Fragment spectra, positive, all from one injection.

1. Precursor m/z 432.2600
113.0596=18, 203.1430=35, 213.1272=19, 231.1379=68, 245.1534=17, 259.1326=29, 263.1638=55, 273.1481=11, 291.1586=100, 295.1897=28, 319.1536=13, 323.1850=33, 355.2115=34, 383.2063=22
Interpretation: Small ions: 113.0596 C6H9O2+. No formula scored well. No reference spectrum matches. RT 299 s.

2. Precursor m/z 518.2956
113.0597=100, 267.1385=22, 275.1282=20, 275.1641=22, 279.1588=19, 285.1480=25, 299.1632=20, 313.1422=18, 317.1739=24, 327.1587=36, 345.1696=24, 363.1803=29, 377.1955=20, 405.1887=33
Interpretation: Tentative composition C25H44NO10+. This scan alone may not settle the call. RT 316 s.

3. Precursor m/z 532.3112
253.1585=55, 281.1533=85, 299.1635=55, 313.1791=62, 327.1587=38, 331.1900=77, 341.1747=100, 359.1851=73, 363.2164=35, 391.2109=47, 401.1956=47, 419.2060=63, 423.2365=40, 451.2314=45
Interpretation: No formula scored well. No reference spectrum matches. RT 325 s.

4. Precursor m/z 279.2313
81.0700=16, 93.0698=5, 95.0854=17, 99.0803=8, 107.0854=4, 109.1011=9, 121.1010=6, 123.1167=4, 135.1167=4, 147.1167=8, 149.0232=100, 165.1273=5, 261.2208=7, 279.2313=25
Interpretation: Ion formula C18H31O2+; adduct and structure open. Much of the strong signal is not assigned to this ion. RT 328 s.

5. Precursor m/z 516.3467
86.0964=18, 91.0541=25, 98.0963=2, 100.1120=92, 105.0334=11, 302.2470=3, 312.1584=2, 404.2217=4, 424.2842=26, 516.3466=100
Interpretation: Tentative composition C34H46NO3+. Estimated probability 0.66. RT 331 s.
Structure candidates for C34H47NO4 [M+H-H2O]+, most likely first: 0.35 Celivarone, CCCCc1oc2ccc(C(=O)OC(C)C)cc2c1C(=O)c1ccc(CCCN(CCCC)CCCC)cc1; 0.65 not listed
Peaks: 516.3466 C34H46NO3+ (precursor); 424.2842 C27H38NO3+ (loss of C7H8); 404.2217 C26H30NO3+ (loss of C8H16); 105.0334 C7H5O+; 100.1120 C6H14N+; 91.0541 C7H7+; 86.0964 C5H12N+

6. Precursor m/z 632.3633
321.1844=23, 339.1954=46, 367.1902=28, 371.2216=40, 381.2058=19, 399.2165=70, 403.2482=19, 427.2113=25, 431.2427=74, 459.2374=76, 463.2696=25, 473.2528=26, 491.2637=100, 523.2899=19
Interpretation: Ion formula C31H54NO12+; adduct and structure open. This scan alone may not settle the call. Much of the strong signal is not assigned to this ion. RT 332 s.

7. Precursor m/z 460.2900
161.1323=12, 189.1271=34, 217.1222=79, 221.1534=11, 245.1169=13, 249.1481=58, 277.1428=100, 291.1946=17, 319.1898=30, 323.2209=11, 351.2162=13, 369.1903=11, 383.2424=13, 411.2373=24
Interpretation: C23H42NO8+; most likely C23H38O8 as [M+NH4]+. No structure assigned. Estimated probability 0.99. RT 337 s.
Peaks: 411.2373 C22H35O7+ (loss of CH7NO); 383.2424 C21H35O6+ (loss of C2H7NO2); 351.2162 C20H31O5+ (loss of C3H11NO3); 323.2209 C19H31O4+ (loss of C4H11NO4); 249.1481 C15H21O3+; 245.1169 C15H17O3+; 221.1534 C14H21O2+; 217.1222 C14H17O2+; 189.1271 C13H17O+; 161.1323 C12H17+

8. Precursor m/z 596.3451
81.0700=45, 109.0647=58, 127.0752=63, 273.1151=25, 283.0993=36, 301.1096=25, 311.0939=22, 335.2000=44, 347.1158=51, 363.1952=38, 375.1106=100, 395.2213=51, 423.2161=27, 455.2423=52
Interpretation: Small ions: 127.0752 C7H11O2+, 109.0647 C7H9O+, 81.0700 C6H9+. No formula scored well. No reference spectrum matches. RT 339 s.

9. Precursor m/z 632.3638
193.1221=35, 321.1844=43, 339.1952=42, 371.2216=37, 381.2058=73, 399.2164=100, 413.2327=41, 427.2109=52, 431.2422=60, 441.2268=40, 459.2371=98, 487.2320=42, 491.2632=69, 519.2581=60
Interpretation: No formula scored well. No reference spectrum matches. RT 345 s.

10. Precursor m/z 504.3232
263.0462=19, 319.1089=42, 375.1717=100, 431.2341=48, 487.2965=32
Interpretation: Tentatively CC(C)(C)c1cc2c(c(C(C)(C)C)c1)OP(=O)(O)Oc1c(cc(C(C)(C)C)cc1C(C)(C)C)C2 (C29H43O4P, [M+NH4]+). Estimated probability 0.63. RT 356 s.
Structure candidates for C29H43O4P [M+NH4]+, most likely first: 0.63 CC(C)(C)c1cc2c(c(C(C)(C)C)c1)OP(=O)(O)Oc1c(cc(C(C)(C)C)cc1C(C)(C)C)C2; 0.37 not listed
Peaks: 487.2965 C29H44O4P+ (loss of NH3); 431.2341 C25H36O4P+ (loss of C4H11N); 375.1717 C21H28O4P+ (loss of C8H19N); 319.1089 C17H20O4P+ (loss of C12H27N); 263.0462 C13H12O4P+

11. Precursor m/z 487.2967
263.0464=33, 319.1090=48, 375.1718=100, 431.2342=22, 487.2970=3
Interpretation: Tentatively CC(C)(C)c1cc2c(c(C(C)(C)C)c1)OP(=O)(O)Oc1c(cc(C(C)(C)C)cc1C(C)(C)C)C2 (C29H43O4P, [M+H]+). Likely class: Organic phosphoric acids and derivatives. Estimated probability 0.54. RT 356 s.
Structure candidates for C29H43O4P [M+H]+, most likely first: 0.54 CC(C)(C)c1cc2c(c(C(C)(C)C)c1)OP(=O)(O)Oc1c(cc(C(C)(C)C)cc1C(C)(C)C)C2; 0.04 CC(C)(C)c1ccc2c(C(C)(C)C)c1Cc1c(C(C)(C)C)ccc(c1C(C)(C)C)OP(=O)(O)O2; 0.04 COP1(=O)Oc2c(cc(C(C)(C)C)cc2C(C)(C)C)-c2cc(C(C)(C)C)cc(C(C)(C)C)c2O1; 0.04 CC(C)(C)c1cc2c(c(C(C)(C)C)c1)Cc1c(cc(C(C)(C)C)cc1C(C)(C)C)OP(=O)(O)O2; 0.34 not listed
Peaks: 487.2970 C29H44O4P+ (precursor); 431.2342 C25H36O4P+ (loss of C4H8); 375.1718 C21H28O4P+ (loss of C8H16); 319.1090 C17H20O4P+ (loss of C12H24); 263.0464 C13H12O4P+

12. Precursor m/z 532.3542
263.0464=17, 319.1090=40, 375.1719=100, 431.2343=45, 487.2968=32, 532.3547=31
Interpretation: Losses from the precursor: C2H7N to 487.2968. Candidate ion formulas, none certain: C31H51NO4P+ 0.38. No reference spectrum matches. RT 357 s.

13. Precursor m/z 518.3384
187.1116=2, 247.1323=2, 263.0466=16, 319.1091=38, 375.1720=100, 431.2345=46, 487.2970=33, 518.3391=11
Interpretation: Losses from the precursor: CH5N to 487.2970. Candidate ion formulas, none certain: C30H49NO4P+ 0.43. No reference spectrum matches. RT 357 s.

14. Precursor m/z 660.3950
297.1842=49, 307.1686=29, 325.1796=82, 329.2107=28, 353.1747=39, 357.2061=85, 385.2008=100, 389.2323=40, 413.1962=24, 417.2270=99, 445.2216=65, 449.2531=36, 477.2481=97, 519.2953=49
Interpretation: Tentative composition C33H58NO12+. This scan alone may not settle the call. Much of the strong signal is not assigned to this ion. RT 359 s.

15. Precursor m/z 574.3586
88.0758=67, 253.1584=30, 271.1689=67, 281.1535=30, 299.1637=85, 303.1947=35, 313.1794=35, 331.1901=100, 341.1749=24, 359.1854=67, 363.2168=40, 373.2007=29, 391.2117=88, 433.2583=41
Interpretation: Small ions: 88.0758 C4H10NO+. No formula scored well. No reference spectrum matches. RT 360 s.

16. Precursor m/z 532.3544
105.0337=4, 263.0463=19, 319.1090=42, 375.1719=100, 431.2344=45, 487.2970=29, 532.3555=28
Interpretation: Losses from the precursor: C2H7N to 487.2970. Candidate ion formulas, none certain: C31H51NO4P+ 0.40. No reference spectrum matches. RT 363 s.

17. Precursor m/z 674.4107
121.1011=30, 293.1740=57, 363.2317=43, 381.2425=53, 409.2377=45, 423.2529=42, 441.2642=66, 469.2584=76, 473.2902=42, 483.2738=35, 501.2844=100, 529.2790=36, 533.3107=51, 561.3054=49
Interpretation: Small ions: 121.1011 C9H13+. No formula scored well. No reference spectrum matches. RT 364 s.

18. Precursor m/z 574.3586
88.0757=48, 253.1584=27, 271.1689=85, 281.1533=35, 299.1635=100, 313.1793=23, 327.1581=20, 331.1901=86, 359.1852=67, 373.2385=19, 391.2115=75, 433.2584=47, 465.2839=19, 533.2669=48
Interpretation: Small ions: 88.0757 C4H10NO+. No formula scored well. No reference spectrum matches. RT 366 s.

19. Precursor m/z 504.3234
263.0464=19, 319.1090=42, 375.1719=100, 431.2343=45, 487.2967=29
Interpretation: Tentatively CC(C)(C)c1cc2c(c(C(C)(C)C)c1)OP(=O)(O)Oc1c(cc(C(C)(C)C)cc1C(C)(C)C)C2 (C29H43O4P, [M+NH4]+). Estimated probability 0.63. RT 369 s.
Structure candidates for C29H43O4P [M+NH4]+, most likely first: 0.63 CC(C)(C)c1cc2c(c(C(C)(C)C)c1)OP(=O)(O)Oc1c(cc(C(C)(C)C)cc1C(C)(C)C)C2; 0.37 not listed
Peaks: 487.2967 C29H44O4P+ (loss of NH3); 431.2343 C25H36O4P+ (loss of C4H11N); 375.1719 C21H28O4P+ (loss of C8H19N); 319.1090 C17H20O4P+ (loss of C12H27N); 263.0464 C13H12O4P+

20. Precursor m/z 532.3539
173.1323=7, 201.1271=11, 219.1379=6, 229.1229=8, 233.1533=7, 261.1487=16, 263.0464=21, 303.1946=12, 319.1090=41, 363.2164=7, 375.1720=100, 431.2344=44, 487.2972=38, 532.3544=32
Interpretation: Losses from the precursor: C2H7N to 487.2972. Candidate ion formulas, none certain: C31H51NO4P+ 0.71. The first would be C31H50NO4P as [M+H]+. If C31H51NO4P+: fragment formulas: 487.2972 C29H44O4P+, 431.2344 C25H36O4P+, 375.1720 C21H28O4P+, 319.1090 C17H20O4P+, 263.0464 C13H12O4P+, 201.1271 C14H17O+, 173.1323 C13H17+. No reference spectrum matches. RT 369 s.

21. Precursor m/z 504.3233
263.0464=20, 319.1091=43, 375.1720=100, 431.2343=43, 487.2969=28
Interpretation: Tentatively CC(C)(C)c1cc2c(c(C(C)(C)C)c1)OP(=O)(O)Oc1c(cc(C(C)(C)C)cc1C(C)(C)C)C2 (C29H43O4P, [M+NH4]+). Estimated probability 0.63. RT 374 s.
Structure candidates for C29H43O4P [M+NH4]+, most likely first: 0.63 CC(C)(C)c1cc2c(c(C(C)(C)C)c1)OP(=O)(O)Oc1c(cc(C(C)(C)C)cc1C(C)(C)C)C2; 0.37 not listed
Peaks: 487.2969 C29H44O4P+ (loss of NH3); 431.2343 C25H36O4P+ (loss of C4H11N); 375.1720 C21H28O4P+ (loss of C8H19N); 319.1091 C17H20O4P+ (loss of C12H27N); 263.0464 C13H12O4P+

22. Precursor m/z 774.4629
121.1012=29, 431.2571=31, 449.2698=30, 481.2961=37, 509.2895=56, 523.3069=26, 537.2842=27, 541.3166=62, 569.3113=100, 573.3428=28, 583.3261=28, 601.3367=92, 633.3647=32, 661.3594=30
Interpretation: Small ions: 121.1012 C9H13+. No formula scored well. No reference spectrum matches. RT 375 s.

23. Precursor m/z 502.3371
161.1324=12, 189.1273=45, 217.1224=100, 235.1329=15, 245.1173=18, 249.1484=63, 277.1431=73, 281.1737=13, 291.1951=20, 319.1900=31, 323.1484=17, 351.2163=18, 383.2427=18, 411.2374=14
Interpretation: Small ions: 161.1324 C12H17+. No formula scored well. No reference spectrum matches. RT 376 s.

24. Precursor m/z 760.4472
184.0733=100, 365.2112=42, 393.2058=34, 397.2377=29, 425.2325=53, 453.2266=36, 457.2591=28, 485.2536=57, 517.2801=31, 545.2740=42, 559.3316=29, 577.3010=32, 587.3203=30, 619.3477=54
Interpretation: No formula scored well. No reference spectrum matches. RT 377 s.

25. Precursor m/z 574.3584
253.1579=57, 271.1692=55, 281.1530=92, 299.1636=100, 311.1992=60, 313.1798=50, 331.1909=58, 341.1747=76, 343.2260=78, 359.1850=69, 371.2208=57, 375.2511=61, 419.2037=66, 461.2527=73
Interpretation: No formula scored well. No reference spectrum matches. RT 378 s.

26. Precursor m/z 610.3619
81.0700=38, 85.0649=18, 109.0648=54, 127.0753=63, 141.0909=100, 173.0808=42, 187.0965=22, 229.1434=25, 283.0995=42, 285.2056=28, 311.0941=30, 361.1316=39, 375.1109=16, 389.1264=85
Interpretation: Small ions: 141.0909 C8H13O2+, 127.0753 C7H11O2+, 109.0648 C7H9O+, 85.0649 C5H9O+, 81.0700 C6H9+. No formula scored well. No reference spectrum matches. RT 379 s.

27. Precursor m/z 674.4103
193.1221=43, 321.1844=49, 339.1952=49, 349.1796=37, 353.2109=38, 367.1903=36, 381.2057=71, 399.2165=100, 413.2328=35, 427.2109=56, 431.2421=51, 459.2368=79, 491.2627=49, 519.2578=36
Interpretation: No formula scored well. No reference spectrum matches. RT 383 s.

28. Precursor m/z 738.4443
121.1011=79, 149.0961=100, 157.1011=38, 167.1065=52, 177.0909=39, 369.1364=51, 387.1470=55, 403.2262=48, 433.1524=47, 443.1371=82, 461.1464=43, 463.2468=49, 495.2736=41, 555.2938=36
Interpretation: Small ions: 157.1011 C12H13+, 149.0961 C10H13O+, 121.1011 C9H13+. No formula scored well. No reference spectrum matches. RT 386 s.

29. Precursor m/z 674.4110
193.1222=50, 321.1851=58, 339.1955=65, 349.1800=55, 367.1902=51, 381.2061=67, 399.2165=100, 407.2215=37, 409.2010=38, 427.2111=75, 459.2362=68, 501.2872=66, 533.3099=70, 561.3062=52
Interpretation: No formula scored well. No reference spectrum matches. RT 389 s.

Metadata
Sample origin: Homo sapiens
Mass spectrometer: Q Exactive
Method: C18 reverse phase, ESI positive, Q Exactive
Material: tooth powder
Clinical group: no disease reported
Extract: methanol-water (1:1)
Project: phase2 1000 teeth
